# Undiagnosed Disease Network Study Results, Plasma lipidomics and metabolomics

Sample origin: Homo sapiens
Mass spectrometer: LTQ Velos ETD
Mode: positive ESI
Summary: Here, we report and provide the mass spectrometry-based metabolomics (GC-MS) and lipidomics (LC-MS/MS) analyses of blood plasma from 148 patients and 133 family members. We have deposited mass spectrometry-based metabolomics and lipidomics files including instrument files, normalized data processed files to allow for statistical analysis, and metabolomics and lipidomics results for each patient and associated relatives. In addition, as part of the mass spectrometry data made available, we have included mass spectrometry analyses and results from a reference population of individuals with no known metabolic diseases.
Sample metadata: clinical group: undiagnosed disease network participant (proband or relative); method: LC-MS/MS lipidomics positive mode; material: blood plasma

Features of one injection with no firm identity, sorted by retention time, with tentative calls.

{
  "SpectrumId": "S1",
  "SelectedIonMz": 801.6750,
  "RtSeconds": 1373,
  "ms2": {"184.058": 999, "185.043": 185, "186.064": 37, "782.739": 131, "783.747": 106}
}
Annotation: Ion formula probably C46H92N2O6P+. The selected precursor is its M+2 isotope peak.

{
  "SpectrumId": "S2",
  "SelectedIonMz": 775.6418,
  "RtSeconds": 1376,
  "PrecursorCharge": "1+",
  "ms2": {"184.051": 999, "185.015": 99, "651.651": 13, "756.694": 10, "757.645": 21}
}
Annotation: Ion formula probably C44H89NO7P+. The selected precursor is its M+1 isotope peak.

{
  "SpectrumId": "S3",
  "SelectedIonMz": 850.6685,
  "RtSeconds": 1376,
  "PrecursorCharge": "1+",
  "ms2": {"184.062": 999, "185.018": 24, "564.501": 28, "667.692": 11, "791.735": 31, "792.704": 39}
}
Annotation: Ion formula probably C50H93NO7P+. A better scan would help confirm this.

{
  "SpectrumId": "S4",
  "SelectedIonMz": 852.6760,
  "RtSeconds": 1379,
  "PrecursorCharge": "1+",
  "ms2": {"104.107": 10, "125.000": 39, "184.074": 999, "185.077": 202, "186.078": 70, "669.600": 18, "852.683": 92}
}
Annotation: Probably PC O-42:5, C50H92NO7P, as [M+H]+. The selected precursor is its M+2 isotope peak. Estimated probability 0.73.

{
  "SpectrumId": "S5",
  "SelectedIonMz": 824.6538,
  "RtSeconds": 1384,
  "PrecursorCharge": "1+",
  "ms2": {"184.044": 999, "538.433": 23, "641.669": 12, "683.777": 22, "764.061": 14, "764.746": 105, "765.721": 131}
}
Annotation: Ion formula probably C48H91NO7P+. A better scan would help confirm this. Estimated probability 0.80.

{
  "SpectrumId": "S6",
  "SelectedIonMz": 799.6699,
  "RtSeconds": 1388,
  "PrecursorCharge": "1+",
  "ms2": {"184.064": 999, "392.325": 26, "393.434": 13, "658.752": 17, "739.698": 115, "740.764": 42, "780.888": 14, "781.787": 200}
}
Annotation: Ion C46H92N2O6P+, likely [M+H]+ of C46H91N2O6P; structure open. A better scan would help confirm this. Estimated probability 0.77.

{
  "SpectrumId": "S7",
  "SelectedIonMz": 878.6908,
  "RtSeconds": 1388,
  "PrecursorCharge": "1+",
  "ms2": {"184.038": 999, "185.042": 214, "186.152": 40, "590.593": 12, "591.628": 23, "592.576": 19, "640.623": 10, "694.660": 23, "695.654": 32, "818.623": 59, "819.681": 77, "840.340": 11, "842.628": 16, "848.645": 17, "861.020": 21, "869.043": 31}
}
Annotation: Ion formula probably C52H95NO7P+. The selected precursor is its M+2 isotope peak.

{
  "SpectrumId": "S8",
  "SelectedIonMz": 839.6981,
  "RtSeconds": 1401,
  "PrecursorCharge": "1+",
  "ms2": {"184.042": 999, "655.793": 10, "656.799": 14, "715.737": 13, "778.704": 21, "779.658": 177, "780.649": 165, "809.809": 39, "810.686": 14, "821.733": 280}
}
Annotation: Ion formula probably C49H96N2O6P+. A better scan would help confirm this.

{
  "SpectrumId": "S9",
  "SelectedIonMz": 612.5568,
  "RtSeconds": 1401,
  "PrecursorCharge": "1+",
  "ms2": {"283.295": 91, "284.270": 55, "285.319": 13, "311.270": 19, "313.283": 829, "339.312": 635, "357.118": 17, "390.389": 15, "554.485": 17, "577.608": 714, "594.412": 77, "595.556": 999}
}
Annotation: Ion formula C37H74NO5+; adduct and structure open.

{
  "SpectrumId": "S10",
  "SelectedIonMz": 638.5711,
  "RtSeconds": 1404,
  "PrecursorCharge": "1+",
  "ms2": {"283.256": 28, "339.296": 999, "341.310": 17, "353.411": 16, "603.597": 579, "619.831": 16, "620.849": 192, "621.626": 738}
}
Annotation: Ion formula C39H76NO5+; adduct and structure open. A better scan would help confirm this. Much of the strong signal is not assigned to this ion.

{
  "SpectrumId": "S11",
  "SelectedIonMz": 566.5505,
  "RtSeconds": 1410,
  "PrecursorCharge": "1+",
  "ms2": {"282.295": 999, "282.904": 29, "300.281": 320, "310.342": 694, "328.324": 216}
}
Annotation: Ion formula probably C36H72NO3+. Much of the strong signal is not assigned to this ion.

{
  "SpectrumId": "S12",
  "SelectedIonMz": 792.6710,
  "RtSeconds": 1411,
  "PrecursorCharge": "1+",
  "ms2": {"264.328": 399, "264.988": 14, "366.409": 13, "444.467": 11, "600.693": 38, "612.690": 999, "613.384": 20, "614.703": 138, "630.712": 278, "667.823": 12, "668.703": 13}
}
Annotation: Ion formula probably C48H90NO7+. A better scan would help confirm this. Much of the strong signal is not assigned to this ion.

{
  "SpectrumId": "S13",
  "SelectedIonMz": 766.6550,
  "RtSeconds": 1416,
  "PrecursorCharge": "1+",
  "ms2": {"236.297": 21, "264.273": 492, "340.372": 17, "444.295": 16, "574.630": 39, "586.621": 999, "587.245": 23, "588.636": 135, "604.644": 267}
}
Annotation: Ion formula C46H88NO7+; adduct and structure open. A better scan would help confirm this.

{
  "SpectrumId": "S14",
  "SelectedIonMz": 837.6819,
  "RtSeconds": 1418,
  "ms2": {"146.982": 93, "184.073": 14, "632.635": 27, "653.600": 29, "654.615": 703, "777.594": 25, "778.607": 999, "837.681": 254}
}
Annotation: Probably SM 42:1;O2, C47H95N2O6P, as [M+Na]+. Estimated probability 0.87.
Peak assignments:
- 146.982 C2H5NaO4P+
- 654.615 C42H81NNaO2+
- 778.607 C44H86NNaO6P+
- 837.681 C47H95N2NaO6P+ precursor

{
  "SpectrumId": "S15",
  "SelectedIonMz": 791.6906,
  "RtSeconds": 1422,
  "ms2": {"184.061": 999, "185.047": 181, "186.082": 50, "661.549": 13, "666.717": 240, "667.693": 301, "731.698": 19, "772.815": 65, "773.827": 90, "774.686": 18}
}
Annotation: Ion formula probably C45H94N2O6P+. The selected precursor is its M+2 isotope peak.

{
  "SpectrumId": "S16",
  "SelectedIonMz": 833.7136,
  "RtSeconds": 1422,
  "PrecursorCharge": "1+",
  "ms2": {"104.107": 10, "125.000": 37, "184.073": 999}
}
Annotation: Ion C47H98N2O7P+, likely [M+H]+ of C47H97N2O7P; structure open. A better scan would help confirm this. Estimated probability 0.81.
Peak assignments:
- 184.073 C5H15NO4P+

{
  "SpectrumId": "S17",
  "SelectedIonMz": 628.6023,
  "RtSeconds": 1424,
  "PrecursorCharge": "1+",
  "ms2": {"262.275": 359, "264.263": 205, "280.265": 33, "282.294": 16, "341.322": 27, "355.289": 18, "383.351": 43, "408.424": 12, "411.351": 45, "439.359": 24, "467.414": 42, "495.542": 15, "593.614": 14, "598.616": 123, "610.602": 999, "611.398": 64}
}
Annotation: Ion formula C42H78NO2+; adduct and structure open. A better scan would help confirm this. Much of the strong signal is not assigned to this ion.

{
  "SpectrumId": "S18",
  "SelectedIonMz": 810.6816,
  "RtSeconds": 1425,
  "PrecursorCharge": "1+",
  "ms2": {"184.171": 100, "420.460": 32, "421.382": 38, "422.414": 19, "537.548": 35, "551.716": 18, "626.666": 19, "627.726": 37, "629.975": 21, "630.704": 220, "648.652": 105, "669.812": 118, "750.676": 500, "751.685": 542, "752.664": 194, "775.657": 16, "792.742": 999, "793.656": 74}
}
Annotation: Ion formula probably C48H92NO8+. A better scan would help confirm this.

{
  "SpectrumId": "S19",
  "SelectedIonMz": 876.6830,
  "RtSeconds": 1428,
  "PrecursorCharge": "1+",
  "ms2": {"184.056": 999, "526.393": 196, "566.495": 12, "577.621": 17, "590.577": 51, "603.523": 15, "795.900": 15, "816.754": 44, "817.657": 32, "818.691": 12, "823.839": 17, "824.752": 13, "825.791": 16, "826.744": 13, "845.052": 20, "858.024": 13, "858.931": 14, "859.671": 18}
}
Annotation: Ion formula probably C52H95NO7P+. A better scan would help confirm this.

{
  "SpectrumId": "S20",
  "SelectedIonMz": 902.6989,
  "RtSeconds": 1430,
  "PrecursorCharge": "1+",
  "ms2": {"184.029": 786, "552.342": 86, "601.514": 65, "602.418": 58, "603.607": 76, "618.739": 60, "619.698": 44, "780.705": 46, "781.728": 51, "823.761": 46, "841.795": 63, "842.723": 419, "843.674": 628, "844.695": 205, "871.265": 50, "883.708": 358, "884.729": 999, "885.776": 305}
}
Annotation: Ion formula probably C54H97NO7P+. A better scan would help confirm this.

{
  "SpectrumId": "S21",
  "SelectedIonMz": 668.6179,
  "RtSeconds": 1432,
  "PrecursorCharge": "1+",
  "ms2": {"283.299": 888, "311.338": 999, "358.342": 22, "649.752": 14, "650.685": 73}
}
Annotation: Ion formula probably C41H82NO5+.

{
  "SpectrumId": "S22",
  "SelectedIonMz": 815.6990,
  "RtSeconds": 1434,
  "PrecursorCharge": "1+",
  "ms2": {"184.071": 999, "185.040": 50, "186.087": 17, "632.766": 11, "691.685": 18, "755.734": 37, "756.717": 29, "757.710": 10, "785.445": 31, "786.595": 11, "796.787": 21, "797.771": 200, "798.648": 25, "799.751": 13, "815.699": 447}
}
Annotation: Ion formula probably C47H96N2O6P+. Much of the strong signal is not assigned to this ion.

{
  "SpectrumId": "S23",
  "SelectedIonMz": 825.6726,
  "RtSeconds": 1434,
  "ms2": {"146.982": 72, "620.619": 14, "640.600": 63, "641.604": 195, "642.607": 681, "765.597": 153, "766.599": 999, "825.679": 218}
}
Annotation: Probably SM 41:1;O2, C46H93N2O6P, as [M+Na]+. The selected precursor is its M+2 isotope peak. Estimated probability 0.81.

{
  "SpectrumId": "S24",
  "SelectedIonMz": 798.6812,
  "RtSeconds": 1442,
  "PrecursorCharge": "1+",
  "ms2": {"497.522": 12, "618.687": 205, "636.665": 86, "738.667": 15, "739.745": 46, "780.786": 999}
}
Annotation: Ion formula C47H92NO8+; adduct and structure open. A better scan would help confirm this. Much of the strong signal is not assigned to this ion.

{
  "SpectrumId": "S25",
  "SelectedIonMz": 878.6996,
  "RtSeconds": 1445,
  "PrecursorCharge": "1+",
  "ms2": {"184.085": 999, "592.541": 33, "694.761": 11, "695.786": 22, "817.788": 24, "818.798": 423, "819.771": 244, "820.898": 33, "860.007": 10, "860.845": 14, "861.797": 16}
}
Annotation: Ion formula probably C52H97NO7P+. A better scan would help confirm this. Estimated probability 0.79.
